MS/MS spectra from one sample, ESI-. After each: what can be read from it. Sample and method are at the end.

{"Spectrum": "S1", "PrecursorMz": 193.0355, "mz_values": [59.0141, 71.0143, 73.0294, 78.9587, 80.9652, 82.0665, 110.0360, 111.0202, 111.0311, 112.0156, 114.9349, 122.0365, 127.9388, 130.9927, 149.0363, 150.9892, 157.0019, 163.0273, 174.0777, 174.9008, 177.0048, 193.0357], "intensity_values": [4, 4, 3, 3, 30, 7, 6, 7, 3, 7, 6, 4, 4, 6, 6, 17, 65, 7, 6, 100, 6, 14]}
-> Best ion formula, uncertain: C6H9O7-. This ion alone may not settle the call. tR 8.6 min. CE 30.

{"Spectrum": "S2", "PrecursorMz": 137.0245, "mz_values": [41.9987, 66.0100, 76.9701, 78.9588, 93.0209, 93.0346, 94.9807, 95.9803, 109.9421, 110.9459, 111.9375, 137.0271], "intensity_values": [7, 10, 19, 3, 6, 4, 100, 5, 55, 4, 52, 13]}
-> C7H5O3-; most likely C7H6O3 as [M-H]-. No structure assigned. Much of the strong signal is not assigned to this ion. tR 8.6 min. CE 30.

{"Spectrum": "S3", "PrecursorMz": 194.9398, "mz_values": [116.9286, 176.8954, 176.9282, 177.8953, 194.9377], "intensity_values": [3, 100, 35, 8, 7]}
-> Likely inorganic or metal-containing ion. Confidence 0.80. The spectrum may be mixed. tR 8.6 min. CE 30.

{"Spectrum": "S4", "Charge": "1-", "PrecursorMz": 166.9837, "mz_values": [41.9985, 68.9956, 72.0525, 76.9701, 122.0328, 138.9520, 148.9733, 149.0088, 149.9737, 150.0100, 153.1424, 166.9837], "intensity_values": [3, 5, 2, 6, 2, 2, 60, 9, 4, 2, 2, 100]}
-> Likely inorganic or metal-containing ion. Confidence 0.80. tR 8.5 min. CE 30.

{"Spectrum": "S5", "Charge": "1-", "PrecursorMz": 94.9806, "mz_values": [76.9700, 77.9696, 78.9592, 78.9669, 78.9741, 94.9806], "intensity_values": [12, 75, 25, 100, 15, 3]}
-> Likely inorganic or metal-containing ion. Confidence 0.80. tR 8.5 min. CE 30.

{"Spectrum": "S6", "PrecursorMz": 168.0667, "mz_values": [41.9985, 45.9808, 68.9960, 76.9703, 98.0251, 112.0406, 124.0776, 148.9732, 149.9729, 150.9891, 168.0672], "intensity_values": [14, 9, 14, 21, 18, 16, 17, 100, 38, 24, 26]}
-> Best ion formula, uncertain: C8H10NO3-. This scan alone may not settle the call. tR 8.6 min. CE 30.

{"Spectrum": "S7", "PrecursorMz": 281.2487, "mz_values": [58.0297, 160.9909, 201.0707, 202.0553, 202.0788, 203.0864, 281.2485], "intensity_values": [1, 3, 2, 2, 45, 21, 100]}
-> The ion is C18H33O2-. tR 8.6 min. CE 30.

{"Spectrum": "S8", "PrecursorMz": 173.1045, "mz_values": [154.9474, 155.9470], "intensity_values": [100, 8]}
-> C6H13N4O2-; most likely C6H14N4O2 as [M-H]-. No structure assigned. Much of the strong signal is not assigned to this ion. The spectrum may be mixed. tR 8.6 min. CE 30.

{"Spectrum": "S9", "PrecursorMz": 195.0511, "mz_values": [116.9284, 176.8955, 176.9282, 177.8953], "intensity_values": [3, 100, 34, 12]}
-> Best ion formula, uncertain: C6H11O7-. tR 8.5 min. CE 30.

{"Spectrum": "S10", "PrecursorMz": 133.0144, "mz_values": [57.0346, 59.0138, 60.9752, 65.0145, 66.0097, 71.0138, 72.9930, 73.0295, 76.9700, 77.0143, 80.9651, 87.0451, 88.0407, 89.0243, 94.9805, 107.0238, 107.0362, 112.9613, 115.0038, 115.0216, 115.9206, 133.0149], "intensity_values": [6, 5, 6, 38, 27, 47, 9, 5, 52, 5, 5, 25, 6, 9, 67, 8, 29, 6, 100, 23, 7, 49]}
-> The ion is C4H5O5-. The spectrum may be mixed. tR 8.6 min. CE 30.

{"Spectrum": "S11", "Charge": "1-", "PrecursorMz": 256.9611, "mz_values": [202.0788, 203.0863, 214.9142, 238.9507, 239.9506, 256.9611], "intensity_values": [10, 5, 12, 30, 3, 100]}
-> Likely inorganic or metal-containing ion. Confidence 0.80. tR 8.5 min. CE 30.

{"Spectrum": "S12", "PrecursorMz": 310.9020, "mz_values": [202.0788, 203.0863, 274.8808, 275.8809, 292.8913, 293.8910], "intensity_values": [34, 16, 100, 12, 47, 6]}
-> Likely inorganic or metal-containing ion. This scan alone may not settle the call. Confidence 0.78. tR 8.5 min. CE 30.

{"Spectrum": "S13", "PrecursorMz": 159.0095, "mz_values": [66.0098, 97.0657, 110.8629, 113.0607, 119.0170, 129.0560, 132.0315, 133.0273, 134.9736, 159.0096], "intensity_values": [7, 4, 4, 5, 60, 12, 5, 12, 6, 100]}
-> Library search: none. Formula: undetermined. tR 8.6 min. CE 30.

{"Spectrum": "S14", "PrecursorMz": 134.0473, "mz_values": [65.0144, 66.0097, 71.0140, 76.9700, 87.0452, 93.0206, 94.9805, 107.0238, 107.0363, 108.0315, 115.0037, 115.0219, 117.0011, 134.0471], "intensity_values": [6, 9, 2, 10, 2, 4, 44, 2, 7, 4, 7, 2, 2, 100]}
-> The ion is C5H4N5-. tR 8.6 min. CE 30.

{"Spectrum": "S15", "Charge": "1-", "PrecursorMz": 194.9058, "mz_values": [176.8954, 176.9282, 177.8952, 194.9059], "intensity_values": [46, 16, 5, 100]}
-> Likely inorganic or metal-containing ion. Confidence 0.65. tR 8.5 min. CE 30.

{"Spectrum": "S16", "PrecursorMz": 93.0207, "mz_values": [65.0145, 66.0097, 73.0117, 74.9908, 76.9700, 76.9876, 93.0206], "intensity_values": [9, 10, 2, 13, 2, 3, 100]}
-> C3HN4-; most likely C3H2N4 as [M-H]-. No structure assigned. The spectrum may be mixed. tR 8.5 min. CE 30.

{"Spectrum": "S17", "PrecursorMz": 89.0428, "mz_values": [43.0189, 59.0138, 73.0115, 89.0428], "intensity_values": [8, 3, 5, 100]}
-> Best ion formula, uncertain: C4H9S-. tR 8.6 min. CE 30.

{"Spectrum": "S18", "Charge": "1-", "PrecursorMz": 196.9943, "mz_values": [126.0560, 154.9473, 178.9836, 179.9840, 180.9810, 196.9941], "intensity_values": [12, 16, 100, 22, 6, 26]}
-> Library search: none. Tentative formulas, best first: C5H9O4S2-, score 0.20. Neutral losses: H2O to 178.9836, C3H6 to 154.9473. tR 8.6 min. CE 30.

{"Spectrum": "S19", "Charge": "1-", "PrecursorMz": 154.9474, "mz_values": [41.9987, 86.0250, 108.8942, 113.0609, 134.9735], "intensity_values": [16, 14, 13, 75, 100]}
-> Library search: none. Formula: undetermined. tR 8.5 min. CE 30.

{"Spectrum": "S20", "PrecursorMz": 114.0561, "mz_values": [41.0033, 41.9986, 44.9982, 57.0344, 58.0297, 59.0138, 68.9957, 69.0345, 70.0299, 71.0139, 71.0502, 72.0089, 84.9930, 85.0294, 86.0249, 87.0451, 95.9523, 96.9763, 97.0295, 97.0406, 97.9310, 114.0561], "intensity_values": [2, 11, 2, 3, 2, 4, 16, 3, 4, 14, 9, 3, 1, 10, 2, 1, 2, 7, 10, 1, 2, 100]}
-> The ion is C5H8NO2-. Confidence 1.00. tR 8.5 min. CE 30.
Fragment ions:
m/z 41.0033 C2HO- (C3H7NO lost)
m/z 41.9986 CNO- (C4H8O lost)
m/z 44.9982 CHO2- (C4H7N lost)
m/z 57.0344 C3H5O- (C2H3NO lost)
m/z 58.0297 C2H4NO- (C3H4O lost)
m/z 59.0138 C2H3O2- (C3H5N lost)
m/z 69.0345 C4H5O- (CH3NO lost)
m/z 70.0299 C3H4NO- (C2H4O lost)
m/z 71.0139 C3H3O2- (C2H5N lost)
m/z 71.0502 C4H7O- (HNCO lost)
m/z 72.0089 C2H2NO2- (C3H6 lost)
m/z 85.0294 C4H5O2- (CH3N lost)
m/z 86.0249 C3H4NO2- (C2H4 lost)
m/z 87.0451 C4H7O2- (HCN lost)
m/z 97.0295 C5H5O2- (NH3 lost)
m/z 114.0561 C5H8NO2- precursor

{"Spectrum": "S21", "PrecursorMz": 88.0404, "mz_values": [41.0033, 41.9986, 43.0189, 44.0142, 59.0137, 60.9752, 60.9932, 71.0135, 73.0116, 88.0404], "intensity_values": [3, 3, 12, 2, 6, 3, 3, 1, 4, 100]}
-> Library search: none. Formula: undetermined. Neutral losses: NH3 to 71.0135, CH3NO to 43.0189, C2H6O to 41.9986. Low-mass fragments fit 71.0135 C3H3O2-, 59.0137 C2H3O2-, 43.0189 C2H3O-, 41.0033 C2HO-. tR 8.6 min. CE 30.

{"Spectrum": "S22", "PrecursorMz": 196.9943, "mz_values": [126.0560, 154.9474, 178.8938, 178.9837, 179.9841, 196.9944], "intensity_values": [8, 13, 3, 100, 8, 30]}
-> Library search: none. Tentative formulas, best first: C5H9O4S2-, score 0.61. Top candidate: [M-H]- of C5H10O4S2. If C5H9O4S2-: peaks explained: 178.9837 C5H7O3S2-, 154.9474 C2H3O4S2-. Neutral losses: H2O to 178.9837, C3H6 to 154.9474. tR 8.5 min. CE 30.

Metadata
Acquired on: Thermo Orbitrap Exploris 120
Preparation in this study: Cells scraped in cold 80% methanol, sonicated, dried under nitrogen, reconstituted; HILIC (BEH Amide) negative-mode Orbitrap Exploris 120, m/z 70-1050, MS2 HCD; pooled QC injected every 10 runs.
Run type: pooled QC
Sample: chromatography: HILIC; ACQUITY UPLC BEH Amide (150 x 2.1 mm, 1.7 μm); material: Tumor cells
Study: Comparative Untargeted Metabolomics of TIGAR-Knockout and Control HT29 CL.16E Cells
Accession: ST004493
